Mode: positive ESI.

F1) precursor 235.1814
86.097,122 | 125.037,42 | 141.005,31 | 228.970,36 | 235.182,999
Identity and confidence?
Ion formula probably C14H23N2O+. (p = 0.61). Retention time: 3.0 min.
Fragment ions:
86.097 = C5H12N+ (C9H11NO lost)
235.182 = C14H23N2O+ (precursor)

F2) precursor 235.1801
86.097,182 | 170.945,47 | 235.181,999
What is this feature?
Likely formula C14H22N2O ([M+H]+, ion C14H23N2O+). This scan alone may not settle the call. (p = 0.92). Retention time: 0.9 min.
Fragment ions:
86.097 = C5H12N+ (C9H11NO lost)
235.181 = C14H23N2O+ (precursor)

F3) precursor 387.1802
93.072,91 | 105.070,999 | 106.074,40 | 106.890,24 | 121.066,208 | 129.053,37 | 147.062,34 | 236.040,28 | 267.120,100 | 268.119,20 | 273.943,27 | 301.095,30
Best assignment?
Likely formula C22H26O6 ([M+H]+, ion C22H27O6+). This scan alone may not settle the call. (p = 0.77). Retention time: 4.8 min.
Fragment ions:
105.070 = C8H9+
267.120 = C14H19O5+ (C8H8O lost)
Ranked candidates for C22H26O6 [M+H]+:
Cc1ccc(C2OC3COC(c4ccc(C)cc4)OC3C(C(O)CO)O2)cc1 (0.42)
Cc1ccccc1C1OC2COC(c3ccccc3C)OC2C(C(O)CO)O1 (0.06)
Cc1ccc(C2OCC(C3OC(c4ccc(C)cc4)OC3C(O)CO)O2)cc1 (0.03)
Cc1ccc(C2OCC(C(O)C(O)C3COC(c4ccc(C)cc4)O3)O2)cc1 (0.03)
not listed (0.46)

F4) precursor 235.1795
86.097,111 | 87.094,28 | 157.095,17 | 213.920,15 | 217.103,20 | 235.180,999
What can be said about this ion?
Likely formula C14H22N2O ([M+H]+, ion C14H23N2O+). This scan alone may not settle the call. (p = 0.77). Retention time: 0.8 min.
Fragment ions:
86.097 = C5H12N+ (C9H11NO lost)
235.180 = C14H23N2O+ (precursor)

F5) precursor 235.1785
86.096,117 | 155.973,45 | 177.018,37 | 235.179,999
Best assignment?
Likely formula C14H22N2O ([M+H]+, ion C14H23N2O+). This scan alone may not settle the call. (p = 0.85). Retention time: 4.6 min.
Fragment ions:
86.096 = C5H12N+ (C9H11NO lost)
235.179 = C14H23N2O+ (precursor)

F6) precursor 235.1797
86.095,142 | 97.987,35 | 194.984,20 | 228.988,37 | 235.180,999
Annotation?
Likely formula C14H22N2O ([M+H]+, ion C14H23N2O+). (p = 0.82). Retention time: 1.9 min.
Fragment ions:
86.095 = C5H12N+ (C9H11NO lost)
235.180 = C14H23N2O+ (precursor)

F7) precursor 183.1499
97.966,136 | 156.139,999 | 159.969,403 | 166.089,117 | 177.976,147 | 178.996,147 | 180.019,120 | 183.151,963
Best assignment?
Losses from the precursor: HCN to 156.139. By mass alone: 156.139 C9H18NO+. No confident formula. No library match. Retention time: 3.4 min.

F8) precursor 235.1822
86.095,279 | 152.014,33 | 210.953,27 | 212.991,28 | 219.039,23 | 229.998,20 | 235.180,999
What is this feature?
Likely formula C14H22N2O ([M+H]+, ion C14H23N2O+). This scan alone may not settle the call. (p = 0.75). Retention time: 4.8 min.
Fragment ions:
86.095 = C5H12N+ (C9H11NO lost)
235.180 = C14H23N2O+ (precursor)

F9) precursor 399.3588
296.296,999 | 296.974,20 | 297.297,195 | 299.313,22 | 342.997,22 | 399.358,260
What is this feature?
Tentatively pendecamaine, CCCCCCCCCCCCCCCC(=O)NCCC[N+](C)(C)CC(=O)[O-] or a related isomer (C23H46N2O3, [M+H]+). (p = 0.52). Retention time: 5.9 min.
Fragment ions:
296.296 = C19H38NO+ (C4H9NO2 lost)
399.358 = C23H47N2O3+ (precursor)
Ranked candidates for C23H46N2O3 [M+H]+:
pendecamaine, CCCCCCCCCCCCCCCC(=O)NCCC[N+](C)(C)CC(=O)[O-] (0.52)
not listed (0.48)

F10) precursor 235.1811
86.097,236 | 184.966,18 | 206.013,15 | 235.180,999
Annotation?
Likely formula C14H22N2O ([M+H]+, ion C14H23N2O+). (p = 0.77). Retention time: 0.9 min.
Fragment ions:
86.097 = C5H12N+ (C9H11NO lost)
235.180 = C14H23N2O+ (precursor)

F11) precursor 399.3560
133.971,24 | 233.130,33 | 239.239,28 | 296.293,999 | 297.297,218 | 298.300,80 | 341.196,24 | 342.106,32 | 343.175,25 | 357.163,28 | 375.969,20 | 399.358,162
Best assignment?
[M+H]+ of C23H46N2O3; probably pendecamaine, CCCCCCCCCCCCCCCC(=O)NCCC[N+](C)(C)CC(=O)[O-] or a near isomer. This scan alone may not settle the call. (p = 0.76). Retention time: 5.8 min.
Fragment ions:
296.293 = C19H38NO+ (C4H9NO2 lost)
399.358 = C23H47N2O3+ (precursor)
Ranked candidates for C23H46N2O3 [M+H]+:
pendecamaine, CCCCCCCCCCCCCCCC(=O)NCCC[N+](C)(C)CC(=O)[O-] (0.76)
not listed (0.24)

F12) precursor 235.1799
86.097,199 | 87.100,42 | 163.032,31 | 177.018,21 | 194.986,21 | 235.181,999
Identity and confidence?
Likely formula C14H22N2O ([M+H]+, ion C14H23N2O+). (p = 0.81). Retention time: 5.5 min.
Fragment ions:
86.097 = C5H12N+ (C9H11NO lost)
235.181 = C14H23N2O+ (precursor)

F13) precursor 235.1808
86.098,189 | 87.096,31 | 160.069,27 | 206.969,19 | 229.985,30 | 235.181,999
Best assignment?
Ion formula C14H23N2O+; adduct and structure open. This scan alone may not settle the call. Retention time: 3.6 min.

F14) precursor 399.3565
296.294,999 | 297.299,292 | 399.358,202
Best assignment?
[M+H]+ of C23H46N2O3; probably pendecamaine, CCCCCCCCCCCCCCCC(=O)NCCC[N+](C)(C)CC(=O)[O-] or a near isomer. (p = 0.80). Retention time: 5.8 min.
Fragment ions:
296.294 = C19H38NO+ (C4H9NO2 lost)
399.358 = C23H47N2O3+ (precursor)
Ranked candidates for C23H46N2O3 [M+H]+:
pendecamaine, CCCCCCCCCCCCCCCC(=O)NCCC[N+](C)(C)CC(=O)[O-] (0.80)
not listed (0.20)

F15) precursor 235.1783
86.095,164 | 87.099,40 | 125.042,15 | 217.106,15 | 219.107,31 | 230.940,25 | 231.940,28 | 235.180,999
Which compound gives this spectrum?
Likely formula C14H22N2O ([M+H]+, ion C14H23N2O+). This scan alone may not settle the call. (p = 0.85). Retention time: 2.4 min.
Fragment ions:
86.095 = C5H12N+ (C9H11NO lost)
235.180 = C14H23N2O+ (precursor)

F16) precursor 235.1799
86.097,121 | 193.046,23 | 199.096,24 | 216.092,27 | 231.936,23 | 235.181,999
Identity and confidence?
Likely formula C14H22N2O ([M+H]+, ion C14H23N2O+). (p = 0.80). Retention time: 0.8 min.
Fragment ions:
86.097 = C5H12N+ (C9H11NO lost)
235.181 = C14H23N2O+ (precursor)

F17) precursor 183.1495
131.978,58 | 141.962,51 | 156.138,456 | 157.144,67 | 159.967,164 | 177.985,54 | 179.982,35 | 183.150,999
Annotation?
Likely formula C10H18N2O ([M+H]+, ion C10H19N2O+). This scan alone may not settle the call. (p = 0.86). Retention time: 3.4 min.
Fragment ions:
156.138 = C9H18NO+ (HCN lost)
183.150 = C10H19N2O+ (precursor)

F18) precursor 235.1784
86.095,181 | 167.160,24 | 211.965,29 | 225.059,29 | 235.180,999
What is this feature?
Ion formula probably C14H23N2O+. This scan alone may not settle the call. Retention time: 4.0 min.

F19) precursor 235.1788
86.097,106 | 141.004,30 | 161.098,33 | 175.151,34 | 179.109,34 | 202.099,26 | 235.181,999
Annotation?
Ion formula probably C14H23N2O+. This scan alone may not settle the call. Retention time: 5.4 min.

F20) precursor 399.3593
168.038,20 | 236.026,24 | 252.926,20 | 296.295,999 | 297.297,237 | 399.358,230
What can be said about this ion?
[M+H]+ of C23H46N2O3; probably pendecamaine, CCCCCCCCCCCCCCCC(=O)NCCC[N+](C)(C)CC(=O)[O-] or a near isomer. This scan alone may not settle the call. (p = 0.73). Retention time: 5.8 min.
Fragment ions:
296.295 = C19H38NO+ (C4H9NO2 lost)
399.358 = C23H47N2O3+ (precursor)
Ranked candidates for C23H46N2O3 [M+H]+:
pendecamaine, CCCCCCCCCCCCCCCC(=O)NCCC[N+](C)(C)CC(=O)[O-] (0.73)
not listed (0.27)

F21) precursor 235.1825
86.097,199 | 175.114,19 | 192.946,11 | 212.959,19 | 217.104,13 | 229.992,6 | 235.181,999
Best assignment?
By mass alone: 86.097 C5H12N+. Commonly read as 86.097 (leucine or isoleucine immonium), though other structures fit. Formula candidates: C11H27N2OS+ (score 0.15, explains 57%). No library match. Retention time: 1.0 min.

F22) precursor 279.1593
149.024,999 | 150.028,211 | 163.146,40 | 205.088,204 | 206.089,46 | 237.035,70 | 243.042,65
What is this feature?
Tentatively Dibutyl phthalate, CCCCOC(=O)c1ccccc1C(=O)OCCCC or a related isomer (C16H22O4, [M+H]+). Class: Benzene and substituted derivatives. This scan alone may not settle the call. (p = 0.61). Retention time: 6.3 min.
Fragment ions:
149.024 = C8H5O3+ (C8H18O lost)
Ranked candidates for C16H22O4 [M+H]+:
Dibutyl phthalate, CCCCOC(=O)c1ccccc1C(=O)OCCCC (0.42)
Butyl isobutyl phthalate, CCCCOC(=O)c1ccccc1C(=O)OCC(C)C (0.15)
Octyl hydrogen phthalate, CCCCCCCCOC(=O)c1ccccc1C(=O)O (0.03)
not listed (0.40)

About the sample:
MS platform: maXis
Run type: blank
Study: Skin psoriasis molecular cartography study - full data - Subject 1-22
Keywords: Skin, Psoriasis
Accession: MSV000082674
